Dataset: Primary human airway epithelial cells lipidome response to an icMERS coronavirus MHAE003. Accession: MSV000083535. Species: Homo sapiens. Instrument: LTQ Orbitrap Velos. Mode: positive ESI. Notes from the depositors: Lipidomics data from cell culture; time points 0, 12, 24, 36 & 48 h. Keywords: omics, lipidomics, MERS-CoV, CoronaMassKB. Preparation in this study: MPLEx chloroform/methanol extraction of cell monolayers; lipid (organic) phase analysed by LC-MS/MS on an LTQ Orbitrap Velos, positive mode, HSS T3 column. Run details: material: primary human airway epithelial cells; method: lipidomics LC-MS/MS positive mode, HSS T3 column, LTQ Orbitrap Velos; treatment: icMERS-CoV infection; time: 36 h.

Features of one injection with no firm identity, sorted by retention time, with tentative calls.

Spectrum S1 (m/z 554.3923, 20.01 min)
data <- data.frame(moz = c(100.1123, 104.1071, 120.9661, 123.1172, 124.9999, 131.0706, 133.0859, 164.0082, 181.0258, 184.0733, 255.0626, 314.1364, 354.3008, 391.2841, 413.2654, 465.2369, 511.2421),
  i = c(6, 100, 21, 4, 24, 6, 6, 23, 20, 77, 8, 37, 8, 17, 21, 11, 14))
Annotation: Fragments with one fitting formula: 104.1071 C5H14NO+, 100.1123 C6H14N+.

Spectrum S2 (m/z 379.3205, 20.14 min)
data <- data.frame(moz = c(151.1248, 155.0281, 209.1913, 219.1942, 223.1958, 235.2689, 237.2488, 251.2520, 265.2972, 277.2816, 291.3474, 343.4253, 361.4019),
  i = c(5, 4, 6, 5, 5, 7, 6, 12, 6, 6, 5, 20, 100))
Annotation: Tentative composition C24H43O3+. A better scan would help confirm this. Some main peaks are unassigned, so the spectrum may be mixed.

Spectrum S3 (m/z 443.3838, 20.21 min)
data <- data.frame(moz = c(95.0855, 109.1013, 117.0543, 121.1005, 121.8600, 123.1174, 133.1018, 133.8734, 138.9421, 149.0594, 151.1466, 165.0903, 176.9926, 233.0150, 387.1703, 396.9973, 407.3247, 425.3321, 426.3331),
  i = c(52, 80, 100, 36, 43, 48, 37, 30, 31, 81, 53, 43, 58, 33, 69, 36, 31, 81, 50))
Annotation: Tentative composition C25H51N2O4+. Another ion of the same compound would help confirm this.

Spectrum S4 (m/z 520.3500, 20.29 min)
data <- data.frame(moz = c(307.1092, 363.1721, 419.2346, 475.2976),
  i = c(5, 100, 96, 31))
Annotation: Tentative composition C30H51NO4P+. A better scan would help confirm this. Confidence 0.59.
Chance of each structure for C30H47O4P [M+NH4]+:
39% bis(2,4-ditert-butylphenyl) ethyl phosphate, CCOP(=O)(Oc1ccc(C(C)(C)C)cc1C(C)(C)C)Oc1ccc(C(C)(C)C)cc1C(C)(C)C
61% something else

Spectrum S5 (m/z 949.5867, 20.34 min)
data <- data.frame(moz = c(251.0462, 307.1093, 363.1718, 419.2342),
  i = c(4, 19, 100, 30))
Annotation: Tentative composition C56H87O8P2+. Confidence 0.68.
Chance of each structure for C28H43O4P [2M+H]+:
30% bis(2,4-ditert-butylphenyl) hydrogen phosphate, CC(C)(C)c1ccc(OP(=O)(O)Oc2ccc(C(C)(C)C)cc2C(C)(C)C)c(C(C)(C)C)c1
70% something else

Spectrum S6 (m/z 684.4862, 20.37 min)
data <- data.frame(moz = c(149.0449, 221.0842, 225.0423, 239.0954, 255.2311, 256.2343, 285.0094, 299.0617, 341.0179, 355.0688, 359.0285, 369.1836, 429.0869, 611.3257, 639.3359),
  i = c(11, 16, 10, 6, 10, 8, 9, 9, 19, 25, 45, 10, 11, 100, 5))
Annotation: Likely siloxane background ion. Confidence 0.95.

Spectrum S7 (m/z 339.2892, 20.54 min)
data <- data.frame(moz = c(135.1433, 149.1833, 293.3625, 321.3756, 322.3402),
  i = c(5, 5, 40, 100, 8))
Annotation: Composition C21H39O3+; not identified further. A better scan would help confirm this. Some main peaks are unassigned, so the spectrum may be mixed.

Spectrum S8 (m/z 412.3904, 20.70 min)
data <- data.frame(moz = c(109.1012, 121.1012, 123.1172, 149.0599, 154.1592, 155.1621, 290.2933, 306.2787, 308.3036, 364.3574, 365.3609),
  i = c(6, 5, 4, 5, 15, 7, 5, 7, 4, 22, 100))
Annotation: Fragments with one fitting formula: 154.1592 C10H20N+, 109.1012 C8H13+.
